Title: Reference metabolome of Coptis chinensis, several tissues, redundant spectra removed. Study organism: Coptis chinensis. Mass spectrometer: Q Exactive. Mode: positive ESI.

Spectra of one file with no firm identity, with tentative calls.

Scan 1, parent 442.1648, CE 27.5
# VS (over 70%)
442.165 [C27H24NO5+ precursor]
# S (30 to 70%)
426.133 [C26H20NO5+ loss of CH4]
# W (up to 10%)
398.138 [C25H20NO4+ loss of C2H4O] / 427.141 [C26H21NO5+•] / 334.107 [C20H16NO4+] / 319.084 / 412.114 / 320.091 [C19H14NO4+] / 397.130 / 414.172 / 307.081 / 424.153 / 318.076 / 381.134
Interpretation: C27H24NO5+; most likely C27H24NO5 as [M]+. No structure assigned.

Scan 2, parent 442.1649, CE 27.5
# VS (over 70%)
442.166 [C27H24NO5+ precursor]
# S (30 to 70%)
426.133 [C26H20NO5+ loss of CH4]
# W (up to 10%)
398.139 [C25H20NO4+ loss of C2H4O] / 427.141 [C26H21NO5+•] / 307.083 [C18H13NO4+•] / 306.077 [C18H12NO4+] / 334.108 [C20H16NO4+] / 414.171 [C26H24NO4+ loss of CO] / 397.133 / 278.082 / 412.118 / 320.091 / 339.056 / 90.868 / 319.085 / 424.150
Interpretation: C27H24NO5+; most likely C27H24NO5 as [M]+. No structure assigned.

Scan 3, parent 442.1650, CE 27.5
# VS (over 70%)
442.166 [C27H24NO5+ precursor]
# S (30 to 70%)
426.134 [C26H20NO5+ loss of CH4]
# W (up to 10%)
398.139 [C25H20NO4+ loss of C2H4O] / 334.107 [C20H16NO4+] / 427.145 / 307.083 [C18H13NO4+•] / 58.066 [C3H8N+] / 336.087 [C19H14NO5+] / 319.085 / 320.092 [C19H14NO4+] / 426.192 / 410.127 / 412.118 / 336.124 / 414.173 / 424.153 / 321.097 / 333.149
Interpretation: C27H24NO5+; most likely C27H24NO5 as [M]+. No structure assigned.

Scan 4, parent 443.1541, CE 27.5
# VS (over 70%)
99.045 [C5H7O2+]
# M (10 to 30%)
81.034 [C5H5O+]
# W (up to 10%)
356.094 / 85.029 [C4H5O2+] / 117.055 [C5H9O3+] / 97.029 [C5H5O2+] / 53.040 [C4H5+] / 261.097 / 341.072 / 69.034 / 109.029 / 70.066 / 86.097 / 320.092 / 323.116 / 127.039 / 145.050 / 312.068
Interpretation: Ion formula probably C20H27O11+.

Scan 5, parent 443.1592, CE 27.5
# VS (over 70%)
122.072 [C6H8N3+] / 443.159 [C18H27N4O7S+ precursor]
# S (30 to 70%)
123.079 [C6H9N3+•] / 281.107 [C12H17N4O2S+]
# W (up to 10%)
81.045 [C4H5N2+] / 99.045 [C5H7O2+] / 101.060 [C5H9O2+] / 165.077 [C7H9N4O+] / 85.029 / 183.069 / 69.034 / 160.043
Interpretation: Ion formula probably C18H27N4O7S+.
Candidates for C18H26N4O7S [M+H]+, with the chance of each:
- Cc1ncc(Cn2c(C)c(CCOC3OC(CO)C(O)C(O)C3O)sc2=O)c(N)n1 (in silico): 17%
- something else: 83%

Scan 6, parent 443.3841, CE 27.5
# VS (over 70%)
256.263 [C16H34NO+] / 443.385 [C25H51N2O4+ precursor]
# M (10 to 30%)
214.144 [C11H20NO3+] / 88.076 [C4H10NO+] / 102.092 [C5H12NO+]
# W (up to 10%)
170.118 [C9H16NO2+] / 125.096 [C8H13O+] / 70.066 [C4H8N+] / 107.086 [C8H11+] / 97.102 [C7H13+] / 274.274 [C16H36NO2+] / 197.117 [C11H17O3+] / 57.071 [C4H9+] / 67.055 / 124.113 / 93.070 / 81.071 / 109.102
Interpretation: Ion formula probably C25H51N2O4+.

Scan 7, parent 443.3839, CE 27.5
# VS (over 70%)
256.263 [C16H34NO+] / 443.383 [C25H51N2O4+ precursor]
# M (10 to 30%)
214.143 [C11H20NO3+] / 88.076 [C4H10NO+] / 102.092 [C5H12NO+]
# W (up to 10%)
70.066 [C4H8N+] / 125.096 [C8H13O+] / 135.080 [C9H11O+] / 170.117 [C9H16NO2+] / 107.086 [C8H11+] / 197.117 [C11H17O3+] / 212.237 [C14H30N+] / 274.273 / 425.308 / 57.071 / 153.091 / 79.055 / 97.102
Interpretation: Ion formula probably C25H51N2O4+.

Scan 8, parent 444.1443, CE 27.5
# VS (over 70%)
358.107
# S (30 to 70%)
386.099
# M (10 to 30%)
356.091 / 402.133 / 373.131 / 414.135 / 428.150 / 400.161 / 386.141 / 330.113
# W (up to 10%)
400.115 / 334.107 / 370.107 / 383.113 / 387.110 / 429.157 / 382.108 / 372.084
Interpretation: Precursor loses CH2O to 414.135, C2H2O to 402.133.

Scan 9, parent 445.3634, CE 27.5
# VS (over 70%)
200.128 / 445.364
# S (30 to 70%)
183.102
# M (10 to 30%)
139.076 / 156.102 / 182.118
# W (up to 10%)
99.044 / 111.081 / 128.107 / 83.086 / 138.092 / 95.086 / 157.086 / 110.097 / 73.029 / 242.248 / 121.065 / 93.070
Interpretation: Candidate ion formulas, none certain: C24H49N2O5+ (score 0.78, explains 98%). Assuming C24H49N2O5+: fragments: 200.128 C10H18NO3+, 183.102 C10H15O3+, 182.118 C10H16NO2+, 156.102 C8H14NO2+, 139.076 C8H11O2+, 138.092 C8H12NO+, 128.107 C7H14NO+, 111.081 C7H11O+, 99.044 C5H7O2+, 95.086 C7H11+, 83.086 C6H11+.

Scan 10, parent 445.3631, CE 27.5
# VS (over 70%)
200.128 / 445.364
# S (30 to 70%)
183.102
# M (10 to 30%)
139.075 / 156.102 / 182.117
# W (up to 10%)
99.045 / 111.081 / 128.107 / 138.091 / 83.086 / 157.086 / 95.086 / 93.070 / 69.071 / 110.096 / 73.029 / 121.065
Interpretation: Candidate ion formulas, none certain: C24H49N2O5+ (score 0.70, explains 89%). Assuming C24H49N2O5+: main product ions: 200.128 C10H18NO3+, 183.102 C10H15O3+, 182.117 C10H16NO2+, 157.086 C8H13O3+, 156.102 C8H14NO2+, 139.075 C8H11O2+, 138.091 C8H12NO+, 128.107 C7H14NO+, 111.081 C7H11O+, 99.045 C5H7O2+, 83.086 C6H11+.

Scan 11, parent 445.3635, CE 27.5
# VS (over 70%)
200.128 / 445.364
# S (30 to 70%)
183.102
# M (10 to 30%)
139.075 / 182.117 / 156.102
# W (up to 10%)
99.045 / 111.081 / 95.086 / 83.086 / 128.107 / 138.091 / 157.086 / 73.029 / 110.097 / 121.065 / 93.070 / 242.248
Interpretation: Candidate ion formulas, none certain: C24H49N2O5+ (score 0.73, explains 95%). Assuming C24H49N2O5+: fragments: 200.128 C10H18NO3+, 183.102 C10H15O3+, 182.117 C10H16NO2+, 156.102 C8H14NO2+, 139.075 C8H11O2+, 138.091 C8H12NO+, 128.107 C7H14NO+, 111.081 C7H11O+, 99.045 C5H7O2+, 95.086 C7H11+, 83.086 C6H11+.

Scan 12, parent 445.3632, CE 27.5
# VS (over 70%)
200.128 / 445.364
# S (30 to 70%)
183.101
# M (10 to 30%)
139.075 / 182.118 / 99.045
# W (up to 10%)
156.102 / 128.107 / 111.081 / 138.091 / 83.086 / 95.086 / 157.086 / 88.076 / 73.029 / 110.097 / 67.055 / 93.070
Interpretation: Candidate ion formulas, none certain: C24H49N2O5+ (score 0.90, explains 100%). Assuming C24H49N2O5+: peaks explained: 200.128 C10H18NO3+, 183.101 C10H15O3+, 182.118 C10H16NO2+, 156.102 C8H14NO2+, 139.075 C8H11O2+, 138.091 C8H12NO+, 128.107 C7H14NO+, 111.081 C7H11O+, 99.045 C5H7O2+, 83.086 C6H11+.

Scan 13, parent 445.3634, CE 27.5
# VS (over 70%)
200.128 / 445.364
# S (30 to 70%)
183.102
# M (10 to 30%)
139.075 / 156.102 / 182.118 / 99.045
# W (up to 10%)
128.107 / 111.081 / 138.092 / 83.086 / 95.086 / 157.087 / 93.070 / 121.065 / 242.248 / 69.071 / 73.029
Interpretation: Candidate ion formulas, none certain: C24H49N2O5+ (score 0.88, explains 91%). Assuming C24H49N2O5+: fragments: 200.128 C10H18NO3+, 183.102 C10H15O3+, 182.118 C10H16NO2+, 156.102 C8H14NO2+, 139.075 C8H11O2+, 138.092 C8H12NO+, 128.107 C7H14NO+, 111.081 C7H11O+, 99.045 C5H7O2+, 95.086 C7H11+, 83.086 C6H11+.

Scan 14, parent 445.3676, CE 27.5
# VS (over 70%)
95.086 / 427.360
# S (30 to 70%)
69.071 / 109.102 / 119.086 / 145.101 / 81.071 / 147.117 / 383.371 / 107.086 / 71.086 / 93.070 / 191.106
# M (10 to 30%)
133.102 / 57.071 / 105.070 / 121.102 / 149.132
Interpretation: By mass alone: 149.132 C11H17+, 147.117 C11H15+, 145.101 C11H13+, 133.102 C10H13+, 121.102 C9H13+, 119.086 C9H11+, 109.102 C8H13+, 107.086 C8H11+, 105.070 C8H9+, 95.086 C7H11+, 93.070 C7H9+, 81.071 C6H9+, 69.071 C5H9+.

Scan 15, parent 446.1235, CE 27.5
# VS (over 70%)
446.123 [C25H20NO7+ precursor]
# S (30 to 70%)
416.077 [C23H14NO7+ loss of C2H6]
# M (10 to 30%)
431.099 [C24H17NO7+•]
# W (up to 10%)
346.072 [C20H12NO5+] / 358.072 [C21H12NO5+ loss of C4H8O2] / 372.087 [C22H14NO5+ loss of C3H6O2] / 388.085 / 402.098 [C23H16NO6+ loss of C2H4O] / 360.087 [C21H14NO5+ loss of C4H6O2] / 359.079 / 387.068 / 370.069 / 385.056 / 329.068 / 333.063 / 369.098 / 290.082 / 320.091
Interpretation: Ion formula probably C25H20NO7+.

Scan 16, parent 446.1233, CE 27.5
# VS (over 70%)
446.123 [C25H20NO7+ precursor]
# S (30 to 70%)
416.076 [C23H14NO7+ loss of C2H6]
# M (10 to 30%)
431.100 [C24H17NO7+•]
# W (up to 10%)
358.071 [C21H12NO5+ loss of C4H8O2] / 346.071 [C20H12NO5+] / 372.087 [C22H14NO5+ loss of C3H6O2] / 388.081 [C22H14NO6+ loss of C3H6O] / 360.087 [C21H14NO5+ loss of C4H6O2] / 359.080 / 402.098 [C23H16NO6+ loss of C2H4O] / 333.063 / 370.069 / 342.075 / 387.074 / 329.069 / 386.101 [C23H16NO5+ loss of C2H4O2] / 414.097 [C24H16NO6+ loss of CH4O] / 369.099
Interpretation: Ion formula probably C25H20NO7+.

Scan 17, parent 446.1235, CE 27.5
# VS (over 70%)
446.124 [C25H20NO7+ precursor]
# S (30 to 70%)
416.076 [C23H14NO7+ loss of C2H6]
# M (10 to 30%)
431.100 [C24H17NO7+•]
# W (up to 10%)
346.071 [C20H12NO5+] / 358.070 [C21H12NO5+ loss of C4H8O2] / 388.083 [C22H14NO6+ loss of C3H6O] / 372.088 [C22H14NO5+ loss of C3H6O2] / 402.098 [C23H16NO6+ loss of C2H4O] / 360.087 [C21H14NO5+ loss of C4H6O2] / 370.071 [C22H12NO5+ loss of C3H8O2] / 359.080 / 369.099 [C20H17O7+ loss of C5H3N] / 386.102 [C23H16NO5+ loss of C2H4O2] / 430.093 [C24H16NO7+ loss of CH4] / 414.097 [C24H16NO6+ loss of CH4O] / 329.069 / 333.062 / 387.070
Interpretation: Ion formula probably C25H20NO7+.

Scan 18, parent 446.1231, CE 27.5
# VS (over 70%)
446.123 [C25H20NO7+ precursor]
# M (10 to 30%)
430.092 [C24H16NO7+ loss of CH4]
# W (up to 10%)
345.099 [C21H15NO4+•] / 431.100 [C24H17NO7+•] / 373.094 [C22H15NO5+•] / 402.141 / 418.124 / 372.085 / 386.102 [C23H16NO5+ loss of C2H4O2] / 402.095 / 400.118 [C24H18NO5+ loss of CH2O2] / 358.107 [C22H16NO4+ loss of C3H4O3] / 401.089 / 320.091 [C19H14NO4+] / 374.099 / 387.110 / 388.117 [C23H18NO5+ loss of C2H2O2] / 319.083
Interpretation: Ion formula probably C25H20NO7+.

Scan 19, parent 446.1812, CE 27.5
# VS (over 70%)
284.128 [C17H18NO3+]
# S (30 to 70%)
446.181 [C23H28NO8+ precursor]
# W (up to 10%)
86.097 / 85.029 / 132.102 / 70.065
Interpretation: C23H28NO8+; most likely C23H27NO8 as [M+H]+. No structure assigned.

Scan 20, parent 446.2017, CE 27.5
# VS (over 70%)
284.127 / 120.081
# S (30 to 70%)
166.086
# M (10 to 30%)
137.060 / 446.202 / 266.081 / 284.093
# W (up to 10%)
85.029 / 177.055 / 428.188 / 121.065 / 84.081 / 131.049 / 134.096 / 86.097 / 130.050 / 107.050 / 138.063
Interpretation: By mass alone: 120.081 C8H10N+, 85.029 C4H5O2+.

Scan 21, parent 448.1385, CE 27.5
# VS (over 70%)
350.102 [C20H16NO5+ loss of C5H6O2]
# S (30 to 70%)
448.139 [C25H22NO7+ precursor] / 335.079 [C19H13NO5+•]
# M (10 to 30%)
306.076 [C18H12NO4+]
# W (up to 10%)
320.055 [C18H10NO5+] / 334.071 [C19H12NO5+] / 318.076
Interpretation: Ion formula probably C25H22NO7+.

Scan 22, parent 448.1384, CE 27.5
# VS (over 70%)
350.102 [C20H16NO5+ loss of C5H6O2]
# S (30 to 70%)
448.139 [C25H22NO7+ precursor] / 335.079 [C19H13NO5+•]
# M (10 to 30%)
306.076 [C18H12NO4+]
# W (up to 10%)
334.070 [C19H12NO5+] / 320.055 [C18H10NO5+] / 318.075 / 278.081 / 279.090
Interpretation: Ion formula probably C25H22NO7+.

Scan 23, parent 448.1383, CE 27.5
# VS (over 70%)
350.102 [C20H16NO5+ loss of C5H6O2]
# S (30 to 70%)
448.139 [C25H22NO7+ precursor] / 335.079 [C19H13NO5+•]
# M (10 to 30%)
306.076 [C18H12NO4+]
# W (up to 10%)
334.070 [C19H12NO5+] / 320.055 [C18H10NO5+] / 318.075 / 278.081 / 279.089
Interpretation: Ion formula probably C25H22NO7+.

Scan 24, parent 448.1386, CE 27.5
# VS (over 70%)
350.102 [C20H16NO5+ loss of C5H6O2]
# S (30 to 70%)
448.139 [C25H22NO7+ precursor] / 335.079 [C19H13NO5+•]
# M (10 to 30%)
306.076 [C18H12NO4+]
# W (up to 10%)
334.071 [C19H12NO5+] / 320.055 [C18H10NO5+] / 318.078 / 334.109
Interpretation: Ion formula probably C25H22NO7+.

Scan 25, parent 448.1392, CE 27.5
# VS (over 70%)
350.102 [C20H16NO5+ loss of C5H6O2]
# S (30 to 70%)
448.139 [C25H22NO7+ precursor] / 335.079 [C19H13NO5+•]
# M (10 to 30%)
306.076 [C18H12NO4+]
# W (up to 10%)
334.070 [C19H12NO5+] / 320.056 [C18H10NO5+] / 318.076 / 278.080
Interpretation: Ion formula probably C25H22NO7+.
